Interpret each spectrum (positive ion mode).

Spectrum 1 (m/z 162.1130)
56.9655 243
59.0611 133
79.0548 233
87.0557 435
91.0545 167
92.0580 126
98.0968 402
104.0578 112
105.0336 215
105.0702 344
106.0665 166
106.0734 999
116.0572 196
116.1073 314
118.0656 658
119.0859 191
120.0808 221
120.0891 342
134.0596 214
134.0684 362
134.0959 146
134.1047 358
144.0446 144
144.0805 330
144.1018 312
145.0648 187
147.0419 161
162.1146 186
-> Ion formula C7H16NO3+; adduct and structure open. Eluted at 3.7 min.

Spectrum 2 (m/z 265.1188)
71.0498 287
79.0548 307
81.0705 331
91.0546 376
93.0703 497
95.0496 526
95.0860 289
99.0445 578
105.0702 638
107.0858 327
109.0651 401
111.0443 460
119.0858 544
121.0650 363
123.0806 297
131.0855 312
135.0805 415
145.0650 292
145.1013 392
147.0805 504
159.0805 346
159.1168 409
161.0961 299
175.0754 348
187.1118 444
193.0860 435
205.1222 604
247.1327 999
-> Ion formula C13H17N2O4+; adduct and structure open. This scan alone may not settle the call. Eluted at 3.7 min.
Fragment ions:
m/z 193.0860 C11H13O3+ (C2H4N2O lost)
m/z 175.0754 C11H11O2+ (C2H6N2O2 lost)
m/z 161.0961 C11H13O+ (C2H4N2O3 lost)
m/z 159.1168 C12H15+ (CH2N2O4 lost)
m/z 159.0805 C11H11O+ (C2H6N2O3 lost)
m/z 147.0805 C10H11O+ (C3H6N2O3 lost)
m/z 145.1013 C11H13+ (C2H4N2O4 lost)
m/z 145.0650 C10H9O+ (C3H8N2O3 lost)
m/z 135.0805 C9H11O+ (C4H6N2O3 lost)
m/z 131.0855 C10H11+ (C3H6N2O4 lost)
m/z 123.0806 C8H11O+ (C5H6N2O3 lost)
m/z 121.0650 C8H9O+ (C5H8N2O3 lost)
m/z 119.0858 C9H11+ (C4H6N2O4 lost)
m/z 111.0443 C6H7O2+ (C7H10N2O2 lost)
m/z 109.0651 C7H9O+ (C6H8N2O3 lost)
m/z 107.0858 C8H11+ (C5H6N2O4 lost)
m/z 105.0702 C8H9+ (C5H8N2O4 lost)
m/z 99.0445 C5H7O2+ (C8H10N2O2 lost)
m/z 95.0860 C7H11+ (C6H6N2O4 lost)
m/z 95.0496 C6H7O+ (C7H10N2O3 lost)
m/z 93.0703 C7H9+ (C6H8N2O4 lost)
m/z 91.0546 C7H7+ (C6H10N2O4 lost)
m/z 81.0705 C6H9+ (C7H8N2O4 lost)
m/z 79.0548 C6H7+ (C7H10N2O4 lost)
m/z 71.0498 C4H7O+ (C9H10N2O3 lost)

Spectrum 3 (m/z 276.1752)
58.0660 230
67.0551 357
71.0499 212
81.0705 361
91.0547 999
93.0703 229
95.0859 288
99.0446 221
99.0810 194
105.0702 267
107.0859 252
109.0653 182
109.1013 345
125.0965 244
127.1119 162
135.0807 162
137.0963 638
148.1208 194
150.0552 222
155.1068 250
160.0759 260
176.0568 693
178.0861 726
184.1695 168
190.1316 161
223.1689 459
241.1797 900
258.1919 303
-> Low-mass fragments fit 109.1013 C8H13+, 105.0702 C8H9+, 95.0859 C7H11+, 93.0703 C7H9+, 91.0547 C7H7+, 81.0705 C6H9+, 71.0499 C4H7O+, 67.0551 C5H7+, 58.0660 C3H8N+. Possible markers: 91.0547 (benzyl or tropylium). Eluted at 3.7 min.

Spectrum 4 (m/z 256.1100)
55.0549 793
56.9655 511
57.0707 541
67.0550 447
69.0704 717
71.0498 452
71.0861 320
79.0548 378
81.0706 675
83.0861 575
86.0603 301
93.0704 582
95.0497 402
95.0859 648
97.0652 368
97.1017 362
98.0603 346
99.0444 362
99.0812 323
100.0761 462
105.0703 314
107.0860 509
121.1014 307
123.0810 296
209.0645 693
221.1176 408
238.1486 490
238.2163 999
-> Low-mass fragments fit 121.1014 C9H13+, 107.0860 C8H11+, 105.0703 C8H9+, 99.0812 C6H11O+, 97.1017 C7H13+, 95.0859 C7H11+, 93.0704 C7H9+, 86.0603 C4H8NO+, 83.0861 C6H11+, 81.0706 C6H9+, 79.0548 C6H7+, 71.0861 C5H11+, 71.0498 C4H7O+, 69.0704 C5H9+, 67.0550 C5H7+, 57.0707 C4H9+, 55.0549 C4H7+. Eluted at 3.7 min.

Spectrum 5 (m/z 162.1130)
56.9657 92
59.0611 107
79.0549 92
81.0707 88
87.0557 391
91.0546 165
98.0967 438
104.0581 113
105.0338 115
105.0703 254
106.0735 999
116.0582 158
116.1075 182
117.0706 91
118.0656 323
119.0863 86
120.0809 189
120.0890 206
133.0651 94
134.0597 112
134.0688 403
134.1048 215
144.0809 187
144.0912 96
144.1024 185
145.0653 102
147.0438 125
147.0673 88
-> Ion formula C7H16NO3+; adduct and structure open. This scan alone may not settle the call. Eluted at 3.7 min.

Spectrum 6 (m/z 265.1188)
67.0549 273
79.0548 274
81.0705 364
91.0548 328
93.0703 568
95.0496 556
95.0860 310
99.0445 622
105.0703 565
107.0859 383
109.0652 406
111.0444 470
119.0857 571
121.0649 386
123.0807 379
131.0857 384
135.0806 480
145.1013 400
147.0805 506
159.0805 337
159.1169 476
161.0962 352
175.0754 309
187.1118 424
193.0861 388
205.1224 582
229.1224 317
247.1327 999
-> Ion formula C13H17N2O4+; adduct and structure open. This scan alone may not settle the call. Eluted at 3.7 min.
Fragment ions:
m/z 193.0861 C11H13O3+ (C2H4N2O lost)
m/z 175.0754 C11H11O2+ (C2H6N2O2 lost)
m/z 161.0962 C11H13O+ (C2H4N2O3 lost)
m/z 159.1169 C12H15+ (CH2N2O4 lost)
m/z 159.0805 C11H11O+ (C2H6N2O3 lost)
m/z 147.0805 C10H11O+ (C3H6N2O3 lost)
m/z 145.1013 C11H13+ (C2H4N2O4 lost)
m/z 135.0806 C9H11O+ (C4H6N2O3 lost)
m/z 131.0857 C10H11+ (C3H6N2O4 lost)
m/z 123.0807 C8H11O+ (C5H6N2O3 lost)
m/z 121.0649 C8H9O+ (C5H8N2O3 lost)
m/z 119.0857 C9H11+ (C4H6N2O4 lost)
m/z 111.0444 C6H7O2+ (C7H10N2O2 lost)
m/z 109.0652 C7H9O+ (C6H8N2O3 lost)
m/z 107.0859 C8H11+ (C5H6N2O4 lost)
m/z 105.0703 C8H9+ (C5H8N2O4 lost)
m/z 99.0445 C5H7O2+ (C8H10N2O2 lost)
m/z 95.0860 C7H11+ (C6H6N2O4 lost)
m/z 95.0496 C6H7O+ (C7H10N2O3 lost)
m/z 93.0703 C7H9+ (C6H8N2O4 lost)
m/z 91.0548 C7H7+ (C6H10N2O4 lost)
m/z 81.0705 C6H9+ (C7H8N2O4 lost)
m/z 79.0548 C6H7+ (C7H10N2O4 lost)
m/z 67.0549 C5H7+ (C8H10N2O4 lost)

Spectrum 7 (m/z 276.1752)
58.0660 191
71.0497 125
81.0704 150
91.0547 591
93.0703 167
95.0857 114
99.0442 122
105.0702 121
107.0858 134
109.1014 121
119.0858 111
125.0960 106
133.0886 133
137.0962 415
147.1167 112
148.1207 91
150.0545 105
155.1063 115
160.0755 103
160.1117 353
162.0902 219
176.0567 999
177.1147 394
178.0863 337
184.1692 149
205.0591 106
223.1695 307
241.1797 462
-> Low-mass fragments fit 119.0858 C9H11+, 109.1014 C8H13+, 105.0702 C8H9+, 95.0857 C7H11+, 93.0703 C7H9+, 91.0547 C7H7+, 81.0704 C6H9+, 71.0497 C4H7O+, 58.0660 C3H8N+. Possible markers: 91.0547 (benzyl or tropylium). Eluted at 3.8 min.

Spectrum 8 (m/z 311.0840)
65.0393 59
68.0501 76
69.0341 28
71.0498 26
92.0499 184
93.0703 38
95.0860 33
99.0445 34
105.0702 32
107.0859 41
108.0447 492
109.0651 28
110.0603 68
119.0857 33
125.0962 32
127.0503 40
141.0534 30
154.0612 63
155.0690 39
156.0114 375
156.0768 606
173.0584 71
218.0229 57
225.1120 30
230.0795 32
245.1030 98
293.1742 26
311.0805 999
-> Likely Sulfadimethoxine, COc1cc(NS(=O)(=O)c2ccc(N)cc2)nc(OC)n1 or a close isomer (C12H14N4O4S, [M+H]+). Eluted at 3.8 min.
Fragment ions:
m/z 311.0805 C12H15N4O4S+ precursor
m/z 245.1030 C12H13N4O2+ (H2O2S lost)
m/z 218.0229 C6H8N3O4S+ (C6H7N lost)
m/z 173.0584 C9H7N3O+•
m/z 156.0768 C6H10N3O2+ (C6H5NO2S lost)
m/z 156.0114 C6H6NO2S+ (C6H9N3O2 lost)
m/z 154.0612 C6H8N3O2+ (C6H7NO2S lost)
m/z 127.0503 C5H7N2O2+ (C7H8N2O2S lost)
m/z 125.0962 C8H13O+ (C4H2N4O3S lost)
m/z 119.0857 C9H11+ (C3H4N4O4S lost)
m/z 110.0603 C6H8NO+
m/z 109.0651 C7H9O+
m/z 108.0447 C6H6NO+
m/z 107.0859 C8H11+
m/z 105.0702 C8H9+
m/z 99.0445 C5H7O2+
m/z 95.0860 C7H11+
m/z 93.0703 C7H9+
m/z 92.0499 C6H6N+
m/z 71.0498 C4H7O+
m/z 69.0341 C4H5O+
m/z 68.0501 C4H6N+
m/z 65.0393 C5H5+
Candidates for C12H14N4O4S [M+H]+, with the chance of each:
Sulfadimethoxine, COc1cc(NS(=O)(=O)c2ccc(N)cc2)nc(OC)n1 0.37
Sulfadoxine, COc1ncnc(NS(=O)(=O)c2ccc(N)cc2)c1OC 0.11
sulphamoprine, COc1cc(OC)nc(NS(=O)(=O)c2ccc(N)cc2)n1 0.04
not listed 0.48

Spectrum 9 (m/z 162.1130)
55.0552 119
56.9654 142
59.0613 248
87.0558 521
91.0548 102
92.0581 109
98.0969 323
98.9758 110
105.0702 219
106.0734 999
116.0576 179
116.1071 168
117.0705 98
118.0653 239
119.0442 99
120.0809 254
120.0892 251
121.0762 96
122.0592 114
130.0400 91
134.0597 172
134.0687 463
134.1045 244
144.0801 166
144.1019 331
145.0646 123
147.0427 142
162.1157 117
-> Ion formula C7H16NO3+; adduct and structure open. Eluted at 3.8 min.

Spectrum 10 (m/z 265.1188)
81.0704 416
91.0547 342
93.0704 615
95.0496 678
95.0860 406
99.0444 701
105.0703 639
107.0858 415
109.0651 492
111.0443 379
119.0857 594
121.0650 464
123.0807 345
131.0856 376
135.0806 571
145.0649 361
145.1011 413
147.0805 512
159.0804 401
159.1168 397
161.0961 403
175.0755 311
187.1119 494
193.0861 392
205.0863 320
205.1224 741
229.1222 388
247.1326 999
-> Ion formula C13H17N2O4+; adduct and structure open. Class: Carboxylic acids and derivatives. This scan alone may not settle the call. Eluted at 3.8 min.
Fragment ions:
m/z 205.0863 C12H13O3+ (CH4N2O lost)
m/z 193.0861 C11H13O3+ (C2H4N2O lost)
m/z 175.0755 C11H11O2+ (C2H6N2O2 lost)
m/z 161.0961 C11H13O+ (C2H4N2O3 lost)
m/z 159.1168 C12H15+ (CH2N2O4 lost)
m/z 159.0804 C11H11O+ (C2H6N2O3 lost)
m/z 147.0805 C10H11O+ (C3H6N2O3 lost)
m/z 145.1011 C11H13+ (C2H4N2O4 lost)
m/z 145.0649 C10H9O+ (C3H8N2O3 lost)
m/z 135.0806 C9H11O+ (C4H6N2O3 lost)
m/z 131.0856 C10H11+ (C3H6N2O4 lost)
m/z 123.0807 C8H11O+ (C5H6N2O3 lost)
m/z 121.0650 C8H9O+ (C5H8N2O3 lost)
m/z 119.0857 C9H11+ (C4H6N2O4 lost)
m/z 111.0443 C6H7O2+ (C7H10N2O2 lost)
m/z 109.0651 C7H9O+ (C6H8N2O3 lost)
m/z 107.0858 C8H11+ (C5H6N2O4 lost)
m/z 105.0703 C8H9+ (C5H8N2O4 lost)
m/z 99.0444 C5H7O2+ (C8H10N2O2 lost)
m/z 95.0860 C7H11+ (C6H6N2O4 lost)
m/z 95.0496 C6H7O+ (C7H10N2O3 lost)
m/z 93.0704 C7H9+ (C6H8N2O4 lost)
m/z 91.0547 C7H7+ (C6H10N2O4 lost)
m/z 81.0704 C6H9+ (C7H8N2O4 lost)

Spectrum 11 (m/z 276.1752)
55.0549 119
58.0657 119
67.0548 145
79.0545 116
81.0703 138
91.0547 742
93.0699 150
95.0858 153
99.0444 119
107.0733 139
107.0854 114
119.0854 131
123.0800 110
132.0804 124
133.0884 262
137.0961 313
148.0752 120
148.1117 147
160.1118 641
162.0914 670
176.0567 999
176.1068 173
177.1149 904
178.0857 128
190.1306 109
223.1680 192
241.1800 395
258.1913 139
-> Low-mass fragments fit 132.0804 C9H10N+, 119.0854 C9H11+, 95.0858 C7H11+, 93.0699 C7H9+, 91.0547 C7H7+, 81.0703 C6H9+, 79.0545 C6H7+, 67.0548 C5H7+, 58.0657 C3H8N+, 55.0549 C4H7+. Possible markers: 91.0547 (benzyl or tropylium). Eluted at 3.8 min.

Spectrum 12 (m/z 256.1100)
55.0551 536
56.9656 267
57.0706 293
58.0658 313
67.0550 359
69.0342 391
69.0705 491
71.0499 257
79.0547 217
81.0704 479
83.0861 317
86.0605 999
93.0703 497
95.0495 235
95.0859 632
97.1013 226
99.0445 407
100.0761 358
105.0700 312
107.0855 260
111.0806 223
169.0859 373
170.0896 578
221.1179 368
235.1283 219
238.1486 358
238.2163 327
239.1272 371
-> Ion formula probably C13H19ClNO2+. Eluted at 3.8 min.
Fragment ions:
m/z 111.0806 C7H11O+ (C6H8ClNO lost)
m/z 107.0855 C8H11+ (C5H8ClNO2 lost)
m/z 105.0700 C8H9+ (C5H10ClNO2 lost)
m/z 100.0761 C5H10NO+ (C8H9ClO lost)
m/z 99.0445 C5H7O2+ (C8H12ClN lost)
m/z 97.1013 C7H13+ (C6H6ClNO2 lost)
m/z 95.0859 C7H11+ (C6H8ClNO2 lost)
m/z 95.0495 C6H7O+ (C7H12ClNO lost)
m/z 93.0703 C7H9+ (C6H10ClNO2 lost)
m/z 86.0605 C4H8NO+ (C9H11ClO lost)
m/z 83.0861 C6H11+ (C7H8ClNO2 lost)
m/z 81.0704 C6H9+ (C7H10ClNO2 lost)
m/z 79.0547 C6H7+ (C7H12ClNO2 lost)
m/z 71.0499 C4H7O+ (C9H12ClNO lost)
m/z 69.0705 C5H9+ (C8H10ClNO2 lost)
m/z 69.0342 C4H5O+ (C9H14ClNO lost)
m/z 67.0550 C5H7+ (C8H12ClNO2 lost)
m/z 58.0658 C3H8N+ (C10H11ClO2 lost)
m/z 57.0706 C4H9+ (C9H10ClNO2 lost)
m/z 55.0551 C4H7+

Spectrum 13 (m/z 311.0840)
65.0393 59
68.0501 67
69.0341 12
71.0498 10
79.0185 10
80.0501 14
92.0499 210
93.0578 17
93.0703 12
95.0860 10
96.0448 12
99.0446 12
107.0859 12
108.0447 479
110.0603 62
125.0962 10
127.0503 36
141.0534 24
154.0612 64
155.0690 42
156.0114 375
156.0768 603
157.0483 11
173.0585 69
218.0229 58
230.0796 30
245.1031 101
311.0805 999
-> Likely Sulfadimethoxine, COc1cc(NS(=O)(=O)c2ccc(N)cc2)nc(OC)n1 or a close isomer (C12H14N4O4S, [M+H]+). Eluted at 3.8 min.
Fragment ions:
m/z 311.0805 C12H15N4O4S+ precursor
m/z 245.1031 C12H13N4O2+ (H2O2S lost)
m/z 218.0229 C6H8N3O4S+ (C6H7N lost)
m/z 173.0585 C9H7N3O+•
m/z 156.0768 C6H10N3O2+ (C6H5NO2S lost)
m/z 156.0114 C6H6NO2S+ (C6H9N3O2 lost)
m/z 154.0612 C6H8N3O2+ (C6H7NO2S lost)
m/z 127.0503 C5H7N2O2+ (C7H8N2O2S lost)
m/z 110.0603 C6H8NO+
m/z 108.0447 C6H6NO+
m/z 92.0499 C6H6N+
m/z 68.0501 C4H6N+
m/z 65.0393 C5H5+
Candidates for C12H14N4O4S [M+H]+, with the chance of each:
Sulfadimethoxine, COc1cc(NS(=O)(=O)c2ccc(N)cc2)nc(OC)n1 0.37
Sulfadoxine, COc1ncnc(NS(=O)(=O)c2ccc(N)cc2)c1OC 0.11
sulphamoprine, COc1cc(OC)nc(NS(=O)(=O)c2ccc(N)cc2)n1 0.04
not listed 0.48

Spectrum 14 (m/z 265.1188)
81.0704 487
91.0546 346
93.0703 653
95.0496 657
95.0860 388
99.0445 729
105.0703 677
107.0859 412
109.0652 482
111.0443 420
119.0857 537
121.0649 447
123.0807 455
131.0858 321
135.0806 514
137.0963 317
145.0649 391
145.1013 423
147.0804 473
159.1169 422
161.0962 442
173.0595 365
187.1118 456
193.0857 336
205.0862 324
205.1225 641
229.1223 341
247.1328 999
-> Ion formula C13H17N2O4+; adduct and structure open. This scan alone may not settle the call. Eluted at 3.8 min.
Fragment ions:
m/z 205.0862 C12H13O3+ (CH4N2O lost)
m/z 193.0857 C11H13O3+ (C2H4N2O lost)
m/z 173.0595 C11H9O2+ (C2H8N2O2 lost)
m/z 161.0962 C11H13O+ (C2H4N2O3 lost)
m/z 159.1169 C12H15+ (CH2N2O4 lost)
m/z 147.0804 C10H11O+ (C3H6N2O3 lost)
m/z 145.1013 C11H13+ (C2H4N2O4 lost)
m/z 145.0649 C10H9O+ (C3H8N2O3 lost)
m/z 137.0963 C9H13O+ (C4H4N2O3 lost)
m/z 135.0806 C9H11O+ (C4H6N2O3 lost)
m/z 131.0858 C10H11+ (C3H6N2O4 lost)
m/z 123.0807 C8H11O+ (C5H6N2O3 lost)
m/z 121.0649 C8H9O+ (C5H8N2O3 lost)
m/z 119.0857 C9H11+ (C4H6N2O4 lost)
m/z 111.0443 C6H7O2+ (C7H10N2O2 lost)
m/z 109.0652 C7H9O+ (C6H8N2O3 lost)
m/z 107.0859 C8H11+ (C5H6N2O4 lost)
m/z 105.0703 C8H9+ (C5H8N2O4 lost)
m/z 99.0445 C5H7O2+ (C8H10N2O2 lost)
m/z 95.0860 C7H11+ (C6H6N2O4 lost)
m/z 95.0496 C6H7O+ (C7H10N2O3 lost)
m/z 93.0703 C7H9+ (C6H8N2O4 lost)
m/z 91.0546 C7H7+ (C6H10N2O4 lost)
m/z 81.0704 C6H9+ (C7H8N2O4 lost)

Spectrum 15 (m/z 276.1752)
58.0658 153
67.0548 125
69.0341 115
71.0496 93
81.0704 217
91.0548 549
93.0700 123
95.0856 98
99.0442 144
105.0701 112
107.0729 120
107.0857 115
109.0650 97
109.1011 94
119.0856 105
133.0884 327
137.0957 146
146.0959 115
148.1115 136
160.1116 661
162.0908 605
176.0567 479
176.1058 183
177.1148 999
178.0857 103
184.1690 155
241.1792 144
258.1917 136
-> Low-mass fragments fit 119.0856 C9H11+, 109.1011 C8H13+, 105.0701 C8H9+, 95.0856 C7H11+, 93.0700 C7H9+, 91.0548 C7H7+, 81.0704 C6H9+, 69.0341 C4H5O+, 67.0548 C5H7+, 58.0658 C3H8N+. Possible markers: 91.0548 (benzyl or tropylium). Eluted at 3.8 min.

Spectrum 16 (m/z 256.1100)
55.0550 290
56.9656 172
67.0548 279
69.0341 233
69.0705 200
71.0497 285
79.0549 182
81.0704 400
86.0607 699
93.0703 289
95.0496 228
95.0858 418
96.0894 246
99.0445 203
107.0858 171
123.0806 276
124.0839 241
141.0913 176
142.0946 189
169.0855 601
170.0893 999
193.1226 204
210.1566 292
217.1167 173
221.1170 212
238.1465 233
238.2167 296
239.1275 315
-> Low-mass fragments fit 107.0858 C8H11+, 95.0858 C7H11+, 93.0703 C7H9+, 86.0607 C4H8NO+, 81.0704 C6H9+, 79.0549 C6H7+, 71.0497 C4H7O+, 69.0705 C5H9+, 69.0341 C4H5O+, 67.0548 C5H7+, 55.0550 C4H7+. Eluted at 3.8 min.

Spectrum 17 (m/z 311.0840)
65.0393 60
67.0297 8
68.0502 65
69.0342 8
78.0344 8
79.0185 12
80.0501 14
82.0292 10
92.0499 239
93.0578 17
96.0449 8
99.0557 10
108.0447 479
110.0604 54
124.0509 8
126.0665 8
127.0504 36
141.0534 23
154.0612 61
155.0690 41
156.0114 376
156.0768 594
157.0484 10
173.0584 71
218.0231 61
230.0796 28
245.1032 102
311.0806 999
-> Likely Sulfadimethoxine, COc1cc(NS(=O)(=O)c2ccc(N)cc2)nc(OC)n1 or a close isomer (C12H14N4O4S, [M+H]+). Eluted at 3.8 min.
Fragment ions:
m/z 311.0806 C12H15N4O4S+ precursor
m/z 245.1032 C12H13N4O2+ (H2O2S lost)
m/z 218.0231 C6H8N3O4S+ (C6H7N lost)
m/z 173.0584 C9H7N3O+•
m/z 156.0768 C6H10N3O2+ (C6H5NO2S lost)
m/z 156.0114 C6H6NO2S+ (C6H9N3O2 lost)
m/z 154.0612 C6H8N3O2+ (C6H7NO2S lost)
m/z 127.0504 C5H7N2O2+ (C7H8N2O2S lost)
m/z 110.0604 C6H8NO+
m/z 108.0447 C6H6NO+
m/z 92.0499 C6H6N+
m/z 68.0502 C4H6N+
m/z 65.0393 C5H5+
Candidates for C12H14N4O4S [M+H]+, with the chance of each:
Sulfadimethoxine, COc1cc(NS(=O)(=O)c2ccc(N)cc2)nc(OC)n1 0.37
Sulfadoxine, COc1ncnc(NS(=O)(=O)c2ccc(N)cc2)c1OC 0.11
sulphamoprine, COc1cc(OC)nc(NS(=O)(=O)c2ccc(N)cc2)n1 0.04
not listed 0.48

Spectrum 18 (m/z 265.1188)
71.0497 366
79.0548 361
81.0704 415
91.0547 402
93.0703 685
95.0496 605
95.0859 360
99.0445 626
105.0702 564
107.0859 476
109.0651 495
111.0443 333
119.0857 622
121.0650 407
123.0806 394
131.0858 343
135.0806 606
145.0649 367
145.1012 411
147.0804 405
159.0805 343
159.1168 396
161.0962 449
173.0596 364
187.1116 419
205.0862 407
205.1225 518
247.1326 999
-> Ion formula C13H17N2O4+; adduct and structure open. This scan alone may not settle the call. Eluted at 3.8 min.
Fragment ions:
m/z 205.0862 C12H13O3+ (CH4N2O lost)
m/z 173.0596 C11H9O2+ (C2H8N2O2 lost)
m/z 161.0962 C11H13O+ (C2H4N2O3 lost)
m/z 159.1168 C12H15+ (CH2N2O4 lost)
m/z 159.0805 C11H11O+ (C2H6N2O3 lost)
m/z 147.0804 C10H11O+ (C3H6N2O3 lost)
m/z 145.1012 C11H13+ (C2H4N2O4 lost)
m/z 145.0649 C10H9O+ (C3H8N2O3 lost)
m/z 135.0806 C9H11O+ (C4H6N2O3 lost)
m/z 131.0858 C10H11+ (C3H6N2O4 lost)
m/z 123.0806 C8H11O+ (C5H6N2O3 lost)
m/z 121.0650 C8H9O+ (C5H8N2O3 lost)
m/z 119.0857 C9H11+ (C4H6N2O4 lost)
m/z 111.0443 C6H7O2+ (C7H10N2O2 lost)
m/z 109.0651 C7H9O+ (C6H8N2O3 lost)
m/z 107.0859 C8H11+ (C5H6N2O4 lost)
m/z 105.0702 C8H9+ (C5H8N2O4 lost)
m/z 99.0445 C5H7O2+ (C8H10N2O2 lost)
m/z 95.0859 C7H11+ (C6H6N2O4 lost)
m/z 95.0496 C6H7O+ (C7H10N2O3 lost)
m/z 93.0703 C7H9+ (C6H8N2O4 lost)
m/z 91.0547 C7H7+ (C6H10N2O4 lost)
m/z 81.0704 C6H9+ (C7H8N2O4 lost)
m/z 79.0548 C6H7+ (C7H10N2O4 lost)
m/z 71.0497 C4H7O+ (C9H10N2O3 lost)

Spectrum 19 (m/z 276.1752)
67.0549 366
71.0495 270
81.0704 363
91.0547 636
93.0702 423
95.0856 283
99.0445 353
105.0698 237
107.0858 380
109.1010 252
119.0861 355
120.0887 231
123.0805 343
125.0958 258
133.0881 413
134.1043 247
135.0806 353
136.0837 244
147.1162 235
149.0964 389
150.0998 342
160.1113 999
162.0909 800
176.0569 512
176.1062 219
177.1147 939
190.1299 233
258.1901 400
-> Ion formula probably C20H22N+. The call may need more than this one scan. Eluted at 3.8 min.

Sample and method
Source given for the study: chemicals
MS platform: Q Exactive Plus
Dose: 1 uM
Material: carnitine
Setting: Bench surface
Time: 10080 min
Dataset: Swabbing Project Massive Documents data
Keywords: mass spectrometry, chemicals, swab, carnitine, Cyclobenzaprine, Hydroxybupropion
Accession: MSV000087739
